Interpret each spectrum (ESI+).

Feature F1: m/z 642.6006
250.2513|63(C17H32N+) 251.2375|25 264.2706|95(C18H34N+) 265.2494|43
268.2626|114(C17H34NO+) 276.2347|36 282.2786|155(C18H36NO+) 286.2718|66(C17H36NO2+)
300.2895|84(C18H38NO2+) 318.2805|83(C21H36NO+) 342.3331|22 358.3092|27
359.3099|23 360.3249|128 374.2304|21 387.3502|34
558.2559|20 563.4545|206 565.5698|23 588.5595|42(C35H74NO5+ (C4H6 lost))
606.5824|209(C39H76NO3+ (2 H2O lost)) 624.4564|27 624.5895|999(C39H78NO4+ (H2O lost)) 625.5850|27
642.5995|964(precursor)
Interpretation: Likely the lipid Cer 39:0;O4 (C39H79NO5, [M+H]+). (p = 0.79). tR 12.3 min.

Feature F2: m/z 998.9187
384.3255|141(C26H42NO+) 389.3344|21 401.3557|184 653.5870|27
663.6021|27 665.5970|999 667.6069|34 669.6064|45(C41H81O6+)
669.6484|59 683.5680|28 683.6044|52 921.8098|93
921.8471|101 935.8077|24 939.8458|727(C61H111O6+ (C3H9N lost)) 939.9235|61
953.8992|25 963.8251|33 981.8444|92 981.8785|54(C64H117O6+ (NH3 lost))
998.9191|391(precursor)
Interpretation: Ion formula probably C64H120NO6+. This scan alone may not settle the call. (p = 0.77). tR 12.3 min.

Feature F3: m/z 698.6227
105.0718|54 106.0732|30 262.2543|67(C18H32N+) 280.2581|33
296.2638|31 298.2735|37(C18H36NO2+) 382.3097|28(C26H40NO+) 382.3773|42
384.3334|35 386.3449|312 387.3424|309 401.3462|72
403.3597|43 403.3853|43 416.3886|77 509.4766|33
509.4974|61(C33H65O3+) 618.5438|36(C39H72NO4+ (C3H12O2 lost)) 619.5339|40 621.6073|81
626.5910|63(C42H76NO2+ (H8O4 lost)) 630.5540|91 630.5837|109(C41H76NO3+ (CH8O3 lost)) 644.5932|60(C42H78NO3+ (3 H2O lost))
644.6245|105(C39H82NO5+ (C3H2O lost)) 662.6150|279 663.5604|28 663.5757|28
669.6265|163 670.6075|37 680.5633|33 680.6140|414(C42H82NO5+ (H2O lost))
680.6536|85 687.6290|99 687.6872|28 698.6276|999(precursor)
Interpretation: Ion formula probably C42H84NO6+. This scan alone may not settle the call. (p = 0.76). tR 12.4 min.

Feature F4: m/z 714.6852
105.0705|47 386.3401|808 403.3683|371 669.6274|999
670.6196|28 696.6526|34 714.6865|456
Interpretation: Mass differences fit C2H7N to 669.6274. Ranked ion formulas (unconfirmed): C46H88N3O2+ (100% of fragment height). If C46H88N3O2+: peaks explained: 669.6274 C44H81N2O2+, 403.3683 C26H47N2O+, 386.3401 C26H44NO+, 105.0705 C8H9+. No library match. tR 12.4 min.

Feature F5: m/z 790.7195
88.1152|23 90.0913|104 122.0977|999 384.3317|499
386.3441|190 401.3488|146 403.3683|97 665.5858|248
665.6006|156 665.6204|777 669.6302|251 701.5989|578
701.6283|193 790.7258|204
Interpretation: Small ions: 122.0977 C8H12N+, 90.0913 C4H12NO+. Formula: undetermined. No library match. tR 12.4 min.

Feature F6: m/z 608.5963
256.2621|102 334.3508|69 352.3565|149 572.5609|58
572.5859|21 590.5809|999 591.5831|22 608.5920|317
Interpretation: Ion formula probably C39H78NO3+. This scan alone may not settle the call. tR 12.4 min.

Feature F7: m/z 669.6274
105.0697|114(C8H9+) 294.2789|25 386.3394|999(C26H44NO+) 403.3671|348(C26H47N2O+)
669.6266|656(precursor)
Interpretation: [M+H]+ of C44H80N2O2; a weak lead is CCCCCCCCCCCCCCCCCC(=O)NCc1cccc(CNC(=O)CCCCCCCCCCCCCCCCC)c1 or something close to it. (p = 0.59). tR 12.4 min.
Structure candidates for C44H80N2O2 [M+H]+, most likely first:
- CCCCCCCCCCCCCCCCCC(=O)NCc1cccc(CNC(=O)CCCCCCCCCCCCCCCCC)c1 (59%)
- not listed (41%)

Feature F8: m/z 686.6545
105.0703|79(C8H9+) 384.3250|20 386.3397|860(C26H44NO+) 387.3449|130
403.3672|374(C26H47N2O+) 404.3710|33 668.6103|76 669.6260|999(C44H81N2O2+ (NH3 lost))
670.6317|36
Interpretation: Ion C44H84N3O2+, likely [M+NH4]+ of C44H80N2O2; structure open. (p = 0.80). tR 12.4 min.
Structure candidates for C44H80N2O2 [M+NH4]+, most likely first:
- CCCCCCCCCCCCCCCCCC(=O)NCc1cccc(CNC(=O)CCCCCCCCCCCCCCCCC)c1 (48%)
- CCCCCCCCCCCCCCCCCC(=O)NCc1ccc(CNC(=O)CCCCCCCCCCCCCCCCC)cc1 (3%)
- not listed (49%)

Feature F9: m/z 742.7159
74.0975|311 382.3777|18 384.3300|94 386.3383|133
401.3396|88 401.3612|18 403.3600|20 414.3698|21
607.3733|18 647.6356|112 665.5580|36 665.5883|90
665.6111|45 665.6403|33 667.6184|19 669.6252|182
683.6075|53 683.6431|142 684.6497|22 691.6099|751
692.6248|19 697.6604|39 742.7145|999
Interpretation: Mass differences fit C3H9N to 683.6431. Small ions: 74.0975 C4H12N+. Formula: undetermined. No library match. tR 12.4 min.

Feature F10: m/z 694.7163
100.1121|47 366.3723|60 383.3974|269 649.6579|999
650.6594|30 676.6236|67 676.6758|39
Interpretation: Mass differences fit C2H7N to 649.6579. Ranked ion formulas (unconfirmed): C49H92N+ (50% of fragment height). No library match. tR 12.4 min.

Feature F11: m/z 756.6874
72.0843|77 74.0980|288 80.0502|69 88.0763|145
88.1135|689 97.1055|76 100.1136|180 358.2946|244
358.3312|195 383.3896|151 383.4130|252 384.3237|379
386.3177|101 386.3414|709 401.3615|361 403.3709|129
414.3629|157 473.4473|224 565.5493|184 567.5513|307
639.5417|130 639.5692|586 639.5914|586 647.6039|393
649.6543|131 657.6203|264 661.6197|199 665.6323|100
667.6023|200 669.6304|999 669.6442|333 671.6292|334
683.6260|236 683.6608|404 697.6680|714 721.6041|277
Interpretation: Ranked ion formulas (unconfirmed): C49H90NO4+ (92% of fragment height). If C49H90NO4+: fragment formulas: 671.6292 C45H83O3+, 667.6023 C45H79O3+, 661.6197 C43H81O4+, 657.6203 C44H81O3+, 649.6543 C43H85O3+, 647.6039 C42H79O4+, 639.5914 C47H75+, 639.5692 C43H75O3+, 567.5513 C40H71O+, 401.3615 C24H49O4+, 386.3414 C26H44NO+, 383.3896 C25H51O2+, 358.3312 C21H44NO3+, 358.2946 C20H40NO4+. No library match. tR 12.4 min.

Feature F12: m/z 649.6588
100.1121|67(C6H14N+) 117.1393|12 366.3718|102(C24H48NO+) 383.3968|434(C24H51N2O+)
631.6415|9 649.6550|999(precursor)
Interpretation: [M+H]+ of C42H84N2O2; a weak lead is N-[6-(octadecanoylamino)hexyl]octadecanamide, CCCCCCCCCCCCCCCCCC(=O)NCCCCCCNC(=O)CCCCCCCCCCCCCCCCC or something close to it. Class: Fatty Acyls. (p = 0.62). tR 12.4 min.
Structure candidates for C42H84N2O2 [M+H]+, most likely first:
- N-[6-(octadecanoylamino)hexyl]octadecanamide, CCCCCCCCCCCCCCCCCC(=O)NCCCCCCNC(=O)CCCCCCCCCCCCCCCCC (62%)
- not listed (38%)

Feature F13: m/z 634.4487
71.0865|42(C5H11+) 83.0848|13(C6H11+) 89.0575|66 100.1123|21
133.0846|146(C6H13O3+) 137.1352|33 165.0897|54(C10H13O2+) 291.2392|120
309.1892|74(C14H29O7+) 491.2740|62 617.4045|52 617.4291|227(C33H61O10+ (NH3 lost))
634.4489|999(precursor)
Interpretation: Ion formula probably C33H64NO10+. This scan alone may not settle the call. (p = 0.64). tR 12.5 min.

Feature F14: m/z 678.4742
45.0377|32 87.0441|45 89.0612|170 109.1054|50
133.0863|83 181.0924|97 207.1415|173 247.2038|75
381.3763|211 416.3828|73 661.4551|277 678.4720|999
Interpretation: Small ions: 89.0612 C4H9O2+, 87.0441 C4H7O2+. Formula: undetermined. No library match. tR 12.5 min.

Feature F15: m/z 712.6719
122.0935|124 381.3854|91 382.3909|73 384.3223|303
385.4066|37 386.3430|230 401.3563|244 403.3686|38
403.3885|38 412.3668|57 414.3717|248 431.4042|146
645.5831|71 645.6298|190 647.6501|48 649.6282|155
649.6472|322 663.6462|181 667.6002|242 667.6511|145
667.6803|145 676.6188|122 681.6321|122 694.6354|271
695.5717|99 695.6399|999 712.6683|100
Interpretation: Mass differences fit CH5N to 681.6321, CH3NO to 667.6511. Formula: undetermined. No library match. tR 12.5 min.

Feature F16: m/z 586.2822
57.0696|104(C4H9+) 57.0750|52 71.0848|464(C5H11+) 89.0571|773
107.0506|285(C7H7O+) 121.0645|114(C8H9O+) 131.0674|315 133.0638|831(C9H9O+)
133.0834|397 147.0872|500 163.0705|263 163.0781|88
171.0792|90(C12H11O+) 177.1134|549 195.0312|673 586.2908|999
Interpretation: Ion formula probably C35H40NO7+. This scan alone may not settle the call. (p = 0.77). tR 12.5 min.

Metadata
Source given for the study: unidentified soil organisms
MS platform: TripleTOF 5600
Sample: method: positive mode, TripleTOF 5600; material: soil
Dataset: Nitrogen deposition soil samples
MassIVE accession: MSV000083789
